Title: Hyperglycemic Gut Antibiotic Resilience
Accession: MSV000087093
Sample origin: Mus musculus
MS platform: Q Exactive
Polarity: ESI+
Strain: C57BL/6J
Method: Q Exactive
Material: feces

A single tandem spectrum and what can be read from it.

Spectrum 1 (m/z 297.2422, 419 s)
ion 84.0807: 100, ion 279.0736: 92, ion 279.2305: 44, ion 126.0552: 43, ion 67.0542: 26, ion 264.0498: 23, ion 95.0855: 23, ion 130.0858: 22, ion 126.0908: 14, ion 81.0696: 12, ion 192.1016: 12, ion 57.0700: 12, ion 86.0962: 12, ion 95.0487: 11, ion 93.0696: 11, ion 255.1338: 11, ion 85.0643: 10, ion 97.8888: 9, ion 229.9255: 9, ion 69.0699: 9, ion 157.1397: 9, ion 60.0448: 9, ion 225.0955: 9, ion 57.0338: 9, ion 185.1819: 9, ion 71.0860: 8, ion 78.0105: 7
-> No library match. No confident formula. Mass differences fit H2O to 279.2305. Fragments with one fitting formula: 95.0855 C7H11+, 93.0696 C7H9+, 86.0962 C5H12N+, 84.0807 C5H10N+, 81.0696 C6H9+, 71.0860 C5H11+, 69.0699 C5H9+, 67.0542 C5H7+, 60.0448 C2H6NO+, 57.0700 C4H9+, 57.0338 C3H5O+. Commonly read as 84.0807 (lysine or pipecolate immonium), though other structures fit.
